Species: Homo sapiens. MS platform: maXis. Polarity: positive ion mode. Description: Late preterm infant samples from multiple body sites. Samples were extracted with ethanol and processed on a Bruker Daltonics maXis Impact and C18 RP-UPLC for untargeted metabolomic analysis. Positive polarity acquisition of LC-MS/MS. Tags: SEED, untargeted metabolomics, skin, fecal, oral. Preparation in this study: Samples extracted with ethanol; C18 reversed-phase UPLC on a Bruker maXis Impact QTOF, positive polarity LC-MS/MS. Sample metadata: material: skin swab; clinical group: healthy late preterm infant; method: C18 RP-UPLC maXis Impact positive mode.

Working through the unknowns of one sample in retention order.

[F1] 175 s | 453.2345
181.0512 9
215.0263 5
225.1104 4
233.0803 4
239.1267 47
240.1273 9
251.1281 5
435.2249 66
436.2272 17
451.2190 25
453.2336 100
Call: C19H34N4NaO7+; most likely C19H34N4O7 as [M+Na]+. No structure assigned. This ion alone may not settle the call. (p = 0.86).
Fragment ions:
- m/z 435.2249 C19H32N4NaO6+ (loss of H2O)
- m/z 453.2336 C19H34N4NaO7+ (precursor)

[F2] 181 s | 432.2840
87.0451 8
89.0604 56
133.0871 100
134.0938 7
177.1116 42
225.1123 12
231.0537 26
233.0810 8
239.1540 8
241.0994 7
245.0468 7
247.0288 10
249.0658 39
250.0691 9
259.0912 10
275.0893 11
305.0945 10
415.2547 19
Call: Likely Nonaethylene glycol, OCCOCCOCCOCCOCCOCCOCCOCCOCCO (C18H38O10, [M+NH4]+). (p = 0.86).
Fragment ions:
- m/z 87.0451 C4H7O2+
- m/z 89.0604 C4H9O2+
- m/z 133.0871 C6H13O3+
- m/z 177.1116 C8H17O4+
- m/z 225.1123 C12H17O4+
- m/z 415.2547 C18H39O10+ (loss of NH3)
Structure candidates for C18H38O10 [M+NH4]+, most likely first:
- Nonaethylene glycol, OCCOCCOCCOCCOCCOCCOCCOCCOCCO: 0.86
- other: 0.14

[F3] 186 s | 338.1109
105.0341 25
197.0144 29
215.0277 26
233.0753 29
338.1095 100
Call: Tentative composition C18H18NaO5+. The selected precursor is its M+1 isotope peak.

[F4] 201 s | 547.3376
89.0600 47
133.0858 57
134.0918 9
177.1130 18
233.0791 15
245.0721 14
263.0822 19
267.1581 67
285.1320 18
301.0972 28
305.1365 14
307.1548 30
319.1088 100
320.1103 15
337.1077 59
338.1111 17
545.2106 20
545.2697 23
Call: The ion is C24H51O13+. Much of the strong signal is not assigned to this ion.

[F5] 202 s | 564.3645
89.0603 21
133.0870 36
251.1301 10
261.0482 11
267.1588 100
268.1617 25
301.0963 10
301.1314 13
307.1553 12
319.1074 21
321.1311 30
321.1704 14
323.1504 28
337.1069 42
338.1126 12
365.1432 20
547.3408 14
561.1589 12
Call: Tentative composition C24H54NO13+. A better scan would help confirm this.

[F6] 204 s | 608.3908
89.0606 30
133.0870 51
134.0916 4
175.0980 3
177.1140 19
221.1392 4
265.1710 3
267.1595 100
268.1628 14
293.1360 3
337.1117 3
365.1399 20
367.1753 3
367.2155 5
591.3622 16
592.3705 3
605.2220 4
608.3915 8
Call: [M+NH4]+ of C26H54O14; best candidate, uncertain: HO-PEG13-OH, OCCOCCOCCOCCOCCOCCOCCOCCOCCOCCOCCOCCOCCO. (p = 0.67).
Fragment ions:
- m/z 89.0606 C4H9O2+
- m/z 133.0870 C6H13O3+
- m/z 177.1140 C8H17O4+
- m/z 267.1595 C15H23O4+
- m/z 591.3622 C26H55O14+ (loss of NH3)
- m/z 608.3915 C26H58NO14+ (precursor)
Structure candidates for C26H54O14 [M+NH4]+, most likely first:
- HO-PEG13-OH, OCCOCCOCCOCCOCCOCCOCCOCCOCCOCCOCCOCCOCCO: 0.67
- other: 0.33

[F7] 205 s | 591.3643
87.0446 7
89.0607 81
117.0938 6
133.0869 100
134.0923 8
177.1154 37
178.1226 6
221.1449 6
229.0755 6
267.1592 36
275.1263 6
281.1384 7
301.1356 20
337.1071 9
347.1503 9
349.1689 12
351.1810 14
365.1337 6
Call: Likely HO-PEG13-OH, OCCOCCOCCOCCOCCOCCOCCOCCOCCOCCOCCOCCOCCO (C26H54O14, [M+H]+). A better scan would help confirm this. (p = 0.79).
Fragment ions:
- m/z 87.0446 C4H7O2+
- m/z 89.0607 C4H9O2+
- m/z 133.0869 C6H13O3+
- m/z 267.1592 C15H23O4+
- m/z 275.1263 C16H19O4+
- m/z 281.1384 C15H21O5+
- m/z 365.1337 C11H25O13+
Structure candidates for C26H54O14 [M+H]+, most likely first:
- HO-PEG13-OH, OCCOCCOCCOCCOCCOCCOCCOCCOCCOCCOCCOCCOCCO: 0.79
- other: 0.21

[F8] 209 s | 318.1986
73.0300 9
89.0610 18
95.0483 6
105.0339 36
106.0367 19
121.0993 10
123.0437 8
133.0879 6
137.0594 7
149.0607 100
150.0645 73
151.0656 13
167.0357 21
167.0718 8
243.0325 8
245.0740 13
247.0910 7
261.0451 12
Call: Fragments with one fitting formula: 89.0610 C4H9O2+, 73.0300 C3H5O2+. Commonly read as 89.0610 (polyethylene glycol unit), though other structures fit.

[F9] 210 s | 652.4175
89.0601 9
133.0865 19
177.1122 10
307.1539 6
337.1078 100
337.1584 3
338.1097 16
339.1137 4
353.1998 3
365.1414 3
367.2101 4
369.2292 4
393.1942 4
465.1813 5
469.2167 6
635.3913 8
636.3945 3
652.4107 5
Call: Tentative composition C28H62NO15+. A better scan would help confirm this.

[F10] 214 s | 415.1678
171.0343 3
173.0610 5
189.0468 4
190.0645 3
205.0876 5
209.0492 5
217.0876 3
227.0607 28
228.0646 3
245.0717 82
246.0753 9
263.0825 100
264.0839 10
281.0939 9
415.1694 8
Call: Tentative composition C30H23O2+. May be an in-source fragment. Much of the strong signal is not assigned to this ion.

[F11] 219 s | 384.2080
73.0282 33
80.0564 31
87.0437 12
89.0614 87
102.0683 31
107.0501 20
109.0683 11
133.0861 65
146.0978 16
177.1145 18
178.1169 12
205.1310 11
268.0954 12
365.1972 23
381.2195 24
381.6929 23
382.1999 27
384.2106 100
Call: Fragments with one fitting formula: 89.0614 C4H9O2+, 87.0437 C4H7O2+, 73.0282 C3H5O2+. Commonly read as 89.0614 (polyethylene glycol unit), though other structures fit.

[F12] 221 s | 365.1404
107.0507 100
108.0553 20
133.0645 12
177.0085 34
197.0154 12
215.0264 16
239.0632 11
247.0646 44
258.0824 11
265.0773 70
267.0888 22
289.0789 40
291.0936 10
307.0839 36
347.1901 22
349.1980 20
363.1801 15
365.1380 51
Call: Tentative composition C20H22NaO5+. A better scan would help confirm this. Much of the strong signal is not assigned to this ion.

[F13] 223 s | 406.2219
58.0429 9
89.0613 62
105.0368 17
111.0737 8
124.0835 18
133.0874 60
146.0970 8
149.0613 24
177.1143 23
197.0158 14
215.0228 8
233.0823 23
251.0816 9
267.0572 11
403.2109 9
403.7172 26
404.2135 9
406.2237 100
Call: Fragments with one fitting formula: 89.0613 C4H9O2+. Commonly read as 89.0613 (polyethylene glycol unit), though other structures fit.

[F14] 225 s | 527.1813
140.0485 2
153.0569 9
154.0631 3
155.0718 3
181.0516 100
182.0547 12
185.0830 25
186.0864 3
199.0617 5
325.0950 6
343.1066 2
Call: [M+H]+ of C24H30O13; a weak lead is COc1cc(C(=O)OCC2OC(Oc3cc(OC)c(OC)c(OC)c3)C(O)C(O)C2O)cc(OC)c1O or something close to it. (p = 0.53).
Fragment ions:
- m/z 181.0516 C9H9O4+
- m/z 185.0830 C9H13O4+
- m/z 199.0617 C9H11O5+
- m/z 325.0950 C15H17O8+
Structure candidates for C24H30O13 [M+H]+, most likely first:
- COc1cc(C(=O)OCC2OC(Oc3cc(OC)c(OC)c(OC)c3)C(O)C(O)C2O)cc(OC)c1O: 0.12
- COc1cc(OC)c(OC2OC(COC(=O)c3cc(OC)c(O)c(OC)c3)C(O)C(O)C2O)c(OC)c1 (in silico): 0.04
- other: 0.84

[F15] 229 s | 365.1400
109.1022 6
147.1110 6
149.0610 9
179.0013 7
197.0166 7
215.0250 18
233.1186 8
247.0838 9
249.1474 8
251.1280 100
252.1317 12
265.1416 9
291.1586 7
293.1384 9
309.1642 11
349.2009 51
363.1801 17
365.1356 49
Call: Tentative composition C20H22NaO5+. A better scan would help confirm this.

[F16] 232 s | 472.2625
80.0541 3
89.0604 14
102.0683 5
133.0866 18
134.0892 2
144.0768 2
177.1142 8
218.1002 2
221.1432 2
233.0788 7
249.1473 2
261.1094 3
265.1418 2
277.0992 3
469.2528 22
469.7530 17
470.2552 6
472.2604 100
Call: Fragments with one fitting formula: 89.0604 C4H9O2+. Commonly read as 89.0604 (polyethylene glycol unit), though other structures fit.

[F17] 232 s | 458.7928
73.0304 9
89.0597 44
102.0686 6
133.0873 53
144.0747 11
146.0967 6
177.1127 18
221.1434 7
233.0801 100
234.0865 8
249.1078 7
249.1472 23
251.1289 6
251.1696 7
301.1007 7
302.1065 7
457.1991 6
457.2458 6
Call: Fragments with one fitting formula: 89.0597 C4H9O2+, 73.0304 C3H5O2+. Commonly read as 89.0597 (polyethylene glycol unit), though other structures fit.

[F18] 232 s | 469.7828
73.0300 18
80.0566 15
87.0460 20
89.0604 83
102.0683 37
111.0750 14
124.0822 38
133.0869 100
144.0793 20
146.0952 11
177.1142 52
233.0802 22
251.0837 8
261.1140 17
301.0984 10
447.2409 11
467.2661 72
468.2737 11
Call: Fragments with one fitting formula: 89.0604 C4H9O2+, 87.0460 C4H7O2+, 73.0300 C3H5O2+. Commonly read as 89.0604 (polyethylene glycol unit), though other structures fit.

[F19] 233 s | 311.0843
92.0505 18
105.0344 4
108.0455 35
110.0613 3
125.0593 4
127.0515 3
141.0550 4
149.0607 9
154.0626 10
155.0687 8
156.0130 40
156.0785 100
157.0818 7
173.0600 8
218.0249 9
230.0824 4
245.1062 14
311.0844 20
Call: [M+H]+ of C12H14N4O4S; a weak lead is Sulfadimethoxine, COc1cc(NS(=O)(=O)c2ccc(N)cc2)nc(OC)n1 or something close to it. A better scan would help confirm this. (p = 0.56).
Fragment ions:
- m/z 92.0505 C6H6N+
- m/z 105.0344 C7H5O+
- m/z 108.0455 C6H6NO+
- m/z 149.0607 C9H9O2+ (loss of C3H6N4O2S)
- m/z 156.0130 C6H6NO2S+ (loss of C6H9N3O2)
- m/z 245.1062 C12H13N4O2+ (loss of H2O2S)
- m/z 311.0844 C12H15N4O4S+ (precursor)
Structure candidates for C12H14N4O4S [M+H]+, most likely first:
- Sulfadimethoxine, COc1cc(NS(=O)(=O)c2ccc(N)cc2)nc(OC)n1: 0.20
- Sulfadoxine, COc1ncnc(NS(=O)(=O)c2ccc(N)cc2)c1OC: 0.06
- other: 0.74

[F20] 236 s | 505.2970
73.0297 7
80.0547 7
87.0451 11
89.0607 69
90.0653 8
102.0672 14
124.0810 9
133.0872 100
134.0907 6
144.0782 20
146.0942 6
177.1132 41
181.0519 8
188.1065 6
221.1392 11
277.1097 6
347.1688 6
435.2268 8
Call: Fragments with one fitting formula: 89.0607 C4H9O2+, 87.0451 C4H7O2+, 73.0297 C3H5O2+. Commonly read as 89.0607 (polyethylene glycol unit), though other structures fit.

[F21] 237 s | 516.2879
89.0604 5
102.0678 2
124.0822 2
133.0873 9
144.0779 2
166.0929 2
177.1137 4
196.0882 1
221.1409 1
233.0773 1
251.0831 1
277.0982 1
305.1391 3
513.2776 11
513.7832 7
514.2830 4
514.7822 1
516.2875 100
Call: Fragments with one fitting formula: 89.0604 C4H9O2+. Commonly read as 89.0604 (polyethylene glycol unit), though other structures fit.

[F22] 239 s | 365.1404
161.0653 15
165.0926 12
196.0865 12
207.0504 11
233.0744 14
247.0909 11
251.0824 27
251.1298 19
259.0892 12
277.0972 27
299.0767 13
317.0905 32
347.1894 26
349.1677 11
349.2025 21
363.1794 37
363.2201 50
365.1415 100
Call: Tentative composition C20H22NaO5+. A better scan would help confirm this.

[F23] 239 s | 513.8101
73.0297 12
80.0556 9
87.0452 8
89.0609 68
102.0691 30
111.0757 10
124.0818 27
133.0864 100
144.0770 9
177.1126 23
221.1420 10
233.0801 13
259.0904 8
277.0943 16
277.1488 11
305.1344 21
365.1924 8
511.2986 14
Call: Fragments with one fitting formula: 89.0609 C4H9O2+, 87.0452 C4H7O2+, 73.0297 C3H5O2+. Commonly read as 89.0609 (polyethylene glycol unit), though other structures fit.

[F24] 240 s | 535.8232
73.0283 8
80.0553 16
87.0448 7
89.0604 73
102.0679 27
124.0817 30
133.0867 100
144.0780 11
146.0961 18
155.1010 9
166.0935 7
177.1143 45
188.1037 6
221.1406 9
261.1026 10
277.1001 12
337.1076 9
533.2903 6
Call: Fragments with one fitting formula: 89.0604 C4H9O2+, 87.0448 C4H7O2+, 73.0283 C3H5O2+. Commonly read as 89.0604 (polyethylene glycol unit), though other structures fit.

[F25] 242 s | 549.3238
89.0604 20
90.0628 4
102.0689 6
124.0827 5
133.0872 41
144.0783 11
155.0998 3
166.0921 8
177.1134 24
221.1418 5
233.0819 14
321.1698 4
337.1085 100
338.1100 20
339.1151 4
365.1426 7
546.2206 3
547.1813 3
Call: Tentative composition C26H49N2O8S+. This ion alone may not settle the call. (p = 0.56).
Fragment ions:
- m/z 89.0604 C4H9O2+
- m/z 133.0872 C6H13O3+
- m/z 177.1134 C8H17O4+
- m/z 337.1085 C12H21N2O7S+
- m/z 365.1426 C14H25N2O7S+ (loss of C12H24O)
